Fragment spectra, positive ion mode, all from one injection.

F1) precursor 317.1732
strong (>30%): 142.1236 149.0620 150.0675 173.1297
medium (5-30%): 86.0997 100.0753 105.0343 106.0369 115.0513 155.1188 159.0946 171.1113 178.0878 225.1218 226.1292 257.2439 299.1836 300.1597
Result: Neutral losses: C6H10O5 to 155.1188. By mass alone: 173.1297 C8H17N2O2+, 155.1188 C8H15N2O+, 142.1236 C8H16NO+. Elutes at 84 s.

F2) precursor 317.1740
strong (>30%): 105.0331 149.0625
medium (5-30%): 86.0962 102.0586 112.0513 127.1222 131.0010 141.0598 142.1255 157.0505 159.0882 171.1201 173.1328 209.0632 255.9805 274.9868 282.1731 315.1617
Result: By mass alone: 173.1328 C13H17+, 86.0962 C5H12N+. Possible markers: 86.0962 (leucine or isoleucine immonium). Elutes at 84 s.

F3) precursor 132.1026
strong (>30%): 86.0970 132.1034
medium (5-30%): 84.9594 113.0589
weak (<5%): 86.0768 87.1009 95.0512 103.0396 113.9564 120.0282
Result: [M+H]+ of C6H13NO2; a weak lead is Leucine, CC(C)CC(N)C(=O)O or something close to it. Elutes at 85 s.
Peak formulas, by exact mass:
132.1034 C6H14NO2+ (precursor)
86.0970 C5H12N+ (CH2O2 lost)
Chance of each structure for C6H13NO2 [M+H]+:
Leucine, CC(C)CC(N)C(=O)O: 61%
Isoleucine, CCC(C)C(N)C(=O)O: 6%
none of these: 33%

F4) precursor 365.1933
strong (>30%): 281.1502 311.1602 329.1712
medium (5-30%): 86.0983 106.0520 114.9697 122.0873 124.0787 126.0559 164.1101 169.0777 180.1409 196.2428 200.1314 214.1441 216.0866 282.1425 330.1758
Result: Ion formula C15H29N2O8+; adduct and structure open. A better scan would help confirm this. Elutes at 85 s.
Peak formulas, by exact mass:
329.1712 C15H25N2O6+ (2 H2O lost)
281.1502 C14H21N2O4+ (CH8O4 lost)
214.1441 C11H20NO3+ (C4H9NO5 lost)
200.1314 C13H16N2+•
169.0777 C11H9N2+ (C4H20O8 lost)
126.0559 C6H8NO2+

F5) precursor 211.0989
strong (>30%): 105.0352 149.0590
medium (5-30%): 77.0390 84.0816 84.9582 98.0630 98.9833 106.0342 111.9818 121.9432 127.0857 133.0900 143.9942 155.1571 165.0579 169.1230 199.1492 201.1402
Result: By mass alone: 84.0816 C5H10N+, 77.0390 C6H5+. Possible markers: 84.0816 (lysine or pipecolate immonium). Elutes at 87 s.

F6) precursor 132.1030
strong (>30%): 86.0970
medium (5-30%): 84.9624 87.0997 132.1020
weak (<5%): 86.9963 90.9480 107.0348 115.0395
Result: [M+H]+ of C6H13NO2; a weak lead is Leucine, CC(C)CC(N)C(=O)O or something close to it. Class: Carboxylic acids and derivatives. Elutes at 88 s.
Peak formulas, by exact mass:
132.1020 C6H14NO2+ (precursor)
86.0970 C5H12N+ (CH2O2 lost)
Chance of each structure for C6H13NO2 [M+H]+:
Leucine, CC(C)CC(N)C(=O)O: 60%
Isoleucine, CCC(C)C(N)C(=O)O: 7%
none of these: 33%

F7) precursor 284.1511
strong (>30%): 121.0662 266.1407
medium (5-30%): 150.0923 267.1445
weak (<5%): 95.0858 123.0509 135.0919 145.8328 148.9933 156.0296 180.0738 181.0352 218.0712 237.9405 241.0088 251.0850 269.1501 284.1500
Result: Best ion formula, uncertain: C14H22NO5+. Elutes at 89 s.
Peak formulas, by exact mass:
284.1500 C14H22NO5+ (precursor)
266.1407 C14H20NO4+ (H2O lost)
150.0923 C9H12NO+ (C5H10O4 lost)
121.0662 C8H9O+ (C6H13NO4 lost)
95.0858 C7H11+ (C7H11NO5 lost)

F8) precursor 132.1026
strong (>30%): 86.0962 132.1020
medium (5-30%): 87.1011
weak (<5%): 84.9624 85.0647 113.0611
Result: [M+H]+ of C6H13NO2; a weak lead is Leucine, CC(C)CC(N)C(=O)O or something close to it. Class: Carboxylic acids and derivatives. Elutes at 89 s.
Peak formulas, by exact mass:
132.1020 C6H14NO2+ (precursor)
86.0962 C5H12N+ (CH2O2 lost)
85.0647 C5H9O+ (CH5NO lost)
Chance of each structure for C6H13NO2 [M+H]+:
Leucine, CC(C)CC(N)C(=O)O: 61%
Isoleucine, CCC(C)C(N)C(=O)O: 7%
none of these: 32%

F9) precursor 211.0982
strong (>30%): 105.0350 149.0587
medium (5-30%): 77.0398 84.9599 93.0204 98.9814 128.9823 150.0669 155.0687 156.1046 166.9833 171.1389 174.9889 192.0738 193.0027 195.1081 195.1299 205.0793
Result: Ion formula C11H15O4+; adduct and structure open. A better scan would help confirm this. Elutes at 90 s.

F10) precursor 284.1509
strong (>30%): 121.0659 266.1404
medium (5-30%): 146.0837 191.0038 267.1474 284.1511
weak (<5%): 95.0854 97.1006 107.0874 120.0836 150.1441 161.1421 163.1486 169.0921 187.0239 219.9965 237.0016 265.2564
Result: Ion C14H22NO5+, likely [M+H]+ of C14H21NO5; structure open. Elutes at 90 s.
Peak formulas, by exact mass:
284.1511 C14H22NO5+ (precursor)
267.1474 C14H21NO4+•
266.1404 C14H20NO4+ (H2O lost)
121.0659 C8H9O+ (C6H13NO4 lost)

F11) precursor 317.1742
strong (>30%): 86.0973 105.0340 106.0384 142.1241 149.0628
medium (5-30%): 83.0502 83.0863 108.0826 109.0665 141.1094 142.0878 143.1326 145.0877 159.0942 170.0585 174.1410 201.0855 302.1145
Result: By mass alone: 142.1241 C8H16NO+, 142.0878 C7H12NO2+, 86.0973 C5H12N+, 83.0863 C6H11+, 83.0502 C5H7O+. Possible markers: 86.0973 (leucine or isoleucine immonium). Elutes at 90 s.

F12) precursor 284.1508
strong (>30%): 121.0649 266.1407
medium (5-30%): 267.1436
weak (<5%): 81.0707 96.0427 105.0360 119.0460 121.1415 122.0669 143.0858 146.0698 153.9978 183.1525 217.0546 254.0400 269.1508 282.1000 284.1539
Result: Best ion formula, uncertain: C14H22NO5+. A better scan would help confirm this. Elutes at 91 s.
Peak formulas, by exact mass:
284.1539 C14H22NO5+ (precursor)
266.1407 C14H20NO4+ (H2O lost)
121.0649 C8H9O+ (C6H13NO4 lost)

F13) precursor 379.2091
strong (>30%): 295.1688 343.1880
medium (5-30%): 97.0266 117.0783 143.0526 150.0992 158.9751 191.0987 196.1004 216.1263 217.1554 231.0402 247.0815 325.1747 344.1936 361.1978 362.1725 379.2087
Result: Best ion formula, uncertain: C16H31N2O8+. A better scan would help confirm this. Elutes at 92 s.
Peak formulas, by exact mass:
379.2087 C16H31N2O8+ (precursor)
361.1978 C16H29N2O7+ (H2O lost)
343.1880 C16H27N2O6+ (2 H2O lost)
247.0815 C10H15O7+ (C6H16N2O lost)
217.1554 C10H21N2O3+ (C6H10O5 lost)
216.1263 C13H16N2O+•
196.1004 C13H12N2+•

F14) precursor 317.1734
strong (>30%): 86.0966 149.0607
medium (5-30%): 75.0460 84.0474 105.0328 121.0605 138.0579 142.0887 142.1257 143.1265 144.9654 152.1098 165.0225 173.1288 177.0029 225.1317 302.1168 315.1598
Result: By mass alone: 86.0966 C5H12N+. Possible markers: 86.0966 (leucine or isoleucine immonium). Elutes at 92 s.

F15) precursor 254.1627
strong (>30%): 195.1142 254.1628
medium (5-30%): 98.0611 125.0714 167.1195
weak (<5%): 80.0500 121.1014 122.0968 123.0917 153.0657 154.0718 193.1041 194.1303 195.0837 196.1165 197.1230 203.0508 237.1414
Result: [M+H]+ of C11H19N5O2; a weak lead is Verpacamide A, NC(N)=NCCCC1NC(=O)C2CCCN2C1=O or something close to it. Class: Carboxylic acids and derivatives. Elutes at 93 s.
Peak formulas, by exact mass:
254.1628 C11H20N5O2+ (precursor)
195.1142 C10H15N2O2+ (CH5N3 lost)
194.1303 C10H16N3O+ (CH4N2O lost)
167.1195 C9H15N2O+ (C2H5N3O lost)
125.0714 C6H9N2O+ (C5H11N3O lost)
122.0968 C8H12N+ (C3H8N4O2 lost)
98.0611 C5H8NO+ (C6H12N4O lost)
Chance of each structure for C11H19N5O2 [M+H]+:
Verpacamide A, NC(N)=NCCCC1NC(=O)C2CCCN2C1=O: 64%
none of these: 36%

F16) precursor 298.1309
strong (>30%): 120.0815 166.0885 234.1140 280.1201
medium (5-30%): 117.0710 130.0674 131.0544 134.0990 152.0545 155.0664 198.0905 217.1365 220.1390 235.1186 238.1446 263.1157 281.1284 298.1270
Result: Best ion formula, uncertain: C14H20NO6+. Elutes at 93 s.

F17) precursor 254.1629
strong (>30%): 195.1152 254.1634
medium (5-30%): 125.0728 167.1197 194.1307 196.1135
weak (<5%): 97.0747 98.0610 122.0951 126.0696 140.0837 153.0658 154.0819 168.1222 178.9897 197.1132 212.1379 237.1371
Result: Ion formula C11H20N5O2+; adduct and structure open. A better scan would help confirm this. Elutes at 94 s.

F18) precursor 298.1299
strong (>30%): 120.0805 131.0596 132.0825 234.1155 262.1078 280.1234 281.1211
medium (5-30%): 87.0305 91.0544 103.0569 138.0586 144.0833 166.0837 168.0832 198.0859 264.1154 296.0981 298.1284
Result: Best ion formula, uncertain: C14H20NO6+. Some main peaks are unassigned, so the spectrum may be mixed. Elutes at 95 s.

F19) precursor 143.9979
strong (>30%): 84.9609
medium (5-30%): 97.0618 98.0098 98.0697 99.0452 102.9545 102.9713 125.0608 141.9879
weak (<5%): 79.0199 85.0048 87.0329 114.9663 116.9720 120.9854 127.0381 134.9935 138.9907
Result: Reads as inorganic or metal-containing ion. Elutes at 95 s.

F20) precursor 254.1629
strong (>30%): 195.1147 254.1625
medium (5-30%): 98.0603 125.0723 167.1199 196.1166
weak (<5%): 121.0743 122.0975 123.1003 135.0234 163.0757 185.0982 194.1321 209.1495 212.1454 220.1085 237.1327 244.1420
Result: [M+H]+ of C11H19N5O2; a weak lead is Verpacamide A, NC(N)=NCCCC1NC(=O)C2CCCN2C1=O or something close to it. Class: Carboxylic acids and derivatives. A better scan would help confirm this. Elutes at 96 s.
Peak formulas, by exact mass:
254.1625 C11H20N5O2+ (precursor)
195.1147 C10H15N2O2+ (CH5N3 lost)
167.1199 C9H15N2O+ (C2H5N3O lost)
125.0723 C6H9N2O+ (C5H11N3O lost)
122.0975 C8H12N+ (C3H8N4O2 lost)
98.0603 C5H8NO+ (C6H12N4O lost)
Chance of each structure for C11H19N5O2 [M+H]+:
Verpacamide A, NC(N)=NCCCC1NC(=O)C2CCCN2C1=O: 62%
none of these: 38%

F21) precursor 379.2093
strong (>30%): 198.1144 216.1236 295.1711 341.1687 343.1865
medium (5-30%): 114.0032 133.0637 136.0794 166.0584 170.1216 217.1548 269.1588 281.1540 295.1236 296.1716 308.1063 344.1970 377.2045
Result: Best ion formula, uncertain: C16H31N2O8+. A better scan would help confirm this. Elutes at 96 s.

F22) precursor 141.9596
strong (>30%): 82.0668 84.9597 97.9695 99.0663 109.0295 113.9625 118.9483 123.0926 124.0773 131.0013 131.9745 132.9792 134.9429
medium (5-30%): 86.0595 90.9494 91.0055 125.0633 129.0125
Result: Best ion formula, uncertain: C4NO3S+. This ion alone may not settle the call. Elutes at 96 s.

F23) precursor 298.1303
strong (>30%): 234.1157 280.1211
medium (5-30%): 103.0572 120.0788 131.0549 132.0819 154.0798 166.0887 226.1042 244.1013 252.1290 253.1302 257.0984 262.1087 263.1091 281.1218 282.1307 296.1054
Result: Best ion formula, uncertain: C14H20NO6+. Elutes at 97 s.
Peak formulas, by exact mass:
280.1211 C14H18NO5+ (H2O lost)
262.1087 C14H16NO4+ (2 H2O lost)
132.0819 C9H10N+ (C5H10O6 lost)

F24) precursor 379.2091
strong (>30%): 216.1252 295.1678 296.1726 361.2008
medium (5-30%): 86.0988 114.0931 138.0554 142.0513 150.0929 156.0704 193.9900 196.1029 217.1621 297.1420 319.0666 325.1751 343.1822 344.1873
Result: Best ion formula, uncertain: C16H31N2O8+. A better scan would help confirm this. Elutes at 99 s.
Peak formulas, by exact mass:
361.2008 C16H29N2O7+ (H2O lost)
295.1678 C15H23N2O4+ (CH8O4 lost)
216.1252 C10H18NO4+ (C6H13NO4 lost)
150.0929 C9H12NO+
142.0513 C6H8NO3+
138.0554 C7H8NO2+

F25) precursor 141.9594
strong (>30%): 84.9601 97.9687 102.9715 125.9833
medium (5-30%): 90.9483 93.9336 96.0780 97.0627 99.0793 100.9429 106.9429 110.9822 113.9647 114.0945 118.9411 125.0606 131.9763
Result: Reads as inorganic or metal-containing ion. Elutes at 99 s.

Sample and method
Organism: Homo sapiens
MS platform: maXis
Extract: 90% ethanol
Clinical group: rotavirus vaccine responder
Cesarean delivery: No
Treatment: antibiotic use: Never
Material: stool
Project: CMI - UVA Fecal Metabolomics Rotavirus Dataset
